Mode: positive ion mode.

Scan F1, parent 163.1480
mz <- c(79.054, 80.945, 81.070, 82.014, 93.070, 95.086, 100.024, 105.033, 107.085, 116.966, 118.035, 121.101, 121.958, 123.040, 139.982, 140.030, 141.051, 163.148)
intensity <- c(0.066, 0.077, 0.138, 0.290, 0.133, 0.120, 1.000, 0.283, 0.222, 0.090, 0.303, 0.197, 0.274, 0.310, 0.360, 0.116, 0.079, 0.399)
The ion is C12H19+. Possibly formed in the source. Much of the strong signal is not assigned to this ion. RT = 258 s

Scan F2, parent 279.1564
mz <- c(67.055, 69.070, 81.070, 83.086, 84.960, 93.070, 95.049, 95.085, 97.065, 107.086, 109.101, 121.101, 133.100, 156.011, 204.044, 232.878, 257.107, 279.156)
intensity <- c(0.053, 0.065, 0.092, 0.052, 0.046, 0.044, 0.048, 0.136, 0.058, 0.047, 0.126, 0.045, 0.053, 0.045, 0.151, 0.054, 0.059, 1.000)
C14H24NaO4+; most likely C14H24O4 as [M+Na]+. No structure assigned. RT = 261 s.
Peak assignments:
279.156 C14H24NaO4+ precursor
133.100 C10H13+
121.101 C9H13+
109.101 C8H13+
107.086 C8H11+
97.065 C6H9O+
95.085 C7H11+
95.049 C6H7O+
93.070 C7H9+
83.086 C6H11+
81.070 C6H9+
69.070 C5H9+
67.055 C5H7+

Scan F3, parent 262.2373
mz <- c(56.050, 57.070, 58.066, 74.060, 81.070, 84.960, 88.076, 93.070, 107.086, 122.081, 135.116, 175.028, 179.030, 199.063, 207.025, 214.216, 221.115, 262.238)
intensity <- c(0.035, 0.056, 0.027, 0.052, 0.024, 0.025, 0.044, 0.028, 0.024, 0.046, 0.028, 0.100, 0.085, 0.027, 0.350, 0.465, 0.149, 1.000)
The ion is C14H32NO3+. This scan alone may not settle the call. RT = 264 s

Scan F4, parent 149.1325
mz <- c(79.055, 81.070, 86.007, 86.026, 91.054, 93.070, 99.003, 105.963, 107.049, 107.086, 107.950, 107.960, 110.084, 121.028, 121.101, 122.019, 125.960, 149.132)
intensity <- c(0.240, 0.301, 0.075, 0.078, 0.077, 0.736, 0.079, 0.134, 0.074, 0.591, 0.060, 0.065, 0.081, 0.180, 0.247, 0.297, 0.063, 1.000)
The ion is C11H17+. This scan alone may not settle the call. RT = 263 s.
Peak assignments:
149.132 C11H17+ precursor
121.101 C9H13+ loss of C2H4
107.086 C8H11+ loss of C3H6
93.070 C7H9+ loss of C4H8
91.054 C7H7+ loss of C4H10
81.070 C6H9+ loss of C5H8
79.055 C6H7+ loss of C5H10

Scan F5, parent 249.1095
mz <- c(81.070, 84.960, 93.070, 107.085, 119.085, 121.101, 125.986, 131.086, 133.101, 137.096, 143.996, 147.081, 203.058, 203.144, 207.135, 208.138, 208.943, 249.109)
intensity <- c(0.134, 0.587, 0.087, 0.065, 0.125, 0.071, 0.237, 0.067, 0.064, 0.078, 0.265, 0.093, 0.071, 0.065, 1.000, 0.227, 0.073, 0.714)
Fragments with one fitting formula: 133.101 C10H13+, 121.101 C9H13+, 119.085 C9H11+, 107.085 C8H11+, 93.070 C7H9+, 81.070 C6H9+. RT = 262 s

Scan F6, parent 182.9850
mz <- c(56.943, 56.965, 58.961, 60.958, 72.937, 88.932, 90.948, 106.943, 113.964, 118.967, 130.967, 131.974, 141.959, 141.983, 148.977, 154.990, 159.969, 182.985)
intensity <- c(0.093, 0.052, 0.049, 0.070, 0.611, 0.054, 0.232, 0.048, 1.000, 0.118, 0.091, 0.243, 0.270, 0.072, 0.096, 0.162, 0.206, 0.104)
Likely inorganic or metal-containing ion. RT = 261 s

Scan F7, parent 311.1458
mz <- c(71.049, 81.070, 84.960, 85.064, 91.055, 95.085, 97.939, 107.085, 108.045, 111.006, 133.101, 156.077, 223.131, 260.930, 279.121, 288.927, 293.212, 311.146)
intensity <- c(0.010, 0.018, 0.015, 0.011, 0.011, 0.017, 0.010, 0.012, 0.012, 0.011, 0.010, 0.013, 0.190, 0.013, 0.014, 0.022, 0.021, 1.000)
Best ion formula, uncertain: C14H24NaO6+. RT = 260 s.
Peak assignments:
311.146 C14H24NaO6+ precursor
279.121 C13H20NaO5+ loss of CH4O
223.131 C11H20NaO3+ loss of C3H4O3
133.101 C10H13+
111.006 C3H4NaO3+
107.085 C8H11+
95.085 C7H11+
91.055 C7H7+
85.064 C5H9O+
81.070 C6H9+
71.049 C4H7O+

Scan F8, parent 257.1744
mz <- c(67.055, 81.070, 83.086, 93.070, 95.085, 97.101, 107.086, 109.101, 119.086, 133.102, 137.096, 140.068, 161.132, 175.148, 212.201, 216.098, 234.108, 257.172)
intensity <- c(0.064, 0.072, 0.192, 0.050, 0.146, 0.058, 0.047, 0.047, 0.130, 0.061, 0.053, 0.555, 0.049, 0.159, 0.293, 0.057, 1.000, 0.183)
The ion is C14H25O4+. Another ion of the same compound would help confirm this. Much of the strong signal is not assigned to this ion. RT = 260 s

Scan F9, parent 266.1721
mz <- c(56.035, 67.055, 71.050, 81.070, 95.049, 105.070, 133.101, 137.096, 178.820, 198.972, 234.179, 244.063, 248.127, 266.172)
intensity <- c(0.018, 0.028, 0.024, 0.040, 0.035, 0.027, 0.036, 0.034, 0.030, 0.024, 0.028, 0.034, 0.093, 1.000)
Best ion formula, uncertain: C13H25NNaO3+. Another ion of the same compound would help confirm this. RT = 260 s

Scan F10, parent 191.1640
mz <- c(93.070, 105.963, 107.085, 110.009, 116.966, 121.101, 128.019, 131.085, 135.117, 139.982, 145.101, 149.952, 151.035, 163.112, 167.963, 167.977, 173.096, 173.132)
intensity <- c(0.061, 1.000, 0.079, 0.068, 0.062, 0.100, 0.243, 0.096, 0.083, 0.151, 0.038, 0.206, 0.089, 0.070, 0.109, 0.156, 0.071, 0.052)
Best ion formula, uncertain: C10H23O3+. This spectrum alone may not be enough to confirm it. Much of the strong signal is not assigned to this ion. RT = 262 s

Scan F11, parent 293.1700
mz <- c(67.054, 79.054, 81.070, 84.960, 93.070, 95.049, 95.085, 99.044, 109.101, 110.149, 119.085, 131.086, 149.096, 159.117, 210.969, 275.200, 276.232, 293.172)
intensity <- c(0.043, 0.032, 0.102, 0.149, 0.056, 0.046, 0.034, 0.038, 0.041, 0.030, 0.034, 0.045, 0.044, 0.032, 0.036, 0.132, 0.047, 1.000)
Fragments with one fitting formula: 159.117 C12H15+, 149.096 C10H13O+, 131.086 C10H11+, 109.101 C8H13+, 99.044 C5H7O2+, 95.085 C7H11+, 95.049 C6H7O+, 93.070 C7H9+, 81.070 C6H9+, 79.054 C6H7+, 67.054 C5H7+. RT = 262 s

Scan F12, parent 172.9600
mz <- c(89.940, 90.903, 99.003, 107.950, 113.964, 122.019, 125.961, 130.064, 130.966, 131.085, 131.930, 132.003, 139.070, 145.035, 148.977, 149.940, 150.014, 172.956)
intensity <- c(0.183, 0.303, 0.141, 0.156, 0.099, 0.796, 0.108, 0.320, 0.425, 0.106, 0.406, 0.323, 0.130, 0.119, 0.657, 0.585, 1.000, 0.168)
Likely inorganic or metal-containing ion. RT = 260 s

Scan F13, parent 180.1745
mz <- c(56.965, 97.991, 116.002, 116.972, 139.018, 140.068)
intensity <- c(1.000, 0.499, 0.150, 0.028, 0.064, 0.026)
The ion is C12H22N+. Possibly formed in the source. Much of the strong signal is not assigned to this ion. RT = 260 s

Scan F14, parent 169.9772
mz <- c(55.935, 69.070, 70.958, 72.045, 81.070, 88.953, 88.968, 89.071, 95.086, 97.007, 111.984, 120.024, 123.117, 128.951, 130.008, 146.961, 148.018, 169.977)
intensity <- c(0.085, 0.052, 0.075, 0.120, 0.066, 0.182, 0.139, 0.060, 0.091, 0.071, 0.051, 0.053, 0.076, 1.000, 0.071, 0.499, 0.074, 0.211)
Likely inorganic or metal-containing ion. RT = 261 s

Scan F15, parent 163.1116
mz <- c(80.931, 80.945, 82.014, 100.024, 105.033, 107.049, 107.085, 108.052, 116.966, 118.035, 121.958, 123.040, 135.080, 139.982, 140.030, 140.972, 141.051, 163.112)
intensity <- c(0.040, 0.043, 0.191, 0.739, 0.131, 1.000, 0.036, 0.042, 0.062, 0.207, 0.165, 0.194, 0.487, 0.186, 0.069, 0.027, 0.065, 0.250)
Best ion formula, uncertain: C11H15O+. RT = 263 s

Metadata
Organism: Mus musculus
MS platform: Q Exactive
Study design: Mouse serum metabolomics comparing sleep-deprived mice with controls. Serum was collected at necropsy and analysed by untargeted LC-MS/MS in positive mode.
Sample: treatment: sleep deprivation; material: serum; strain: C57BL/6N; extract: methanol-water (4:1); method: C18 reverse phase, positive mode, Q Exactive
Study: ONR Primary - plasma
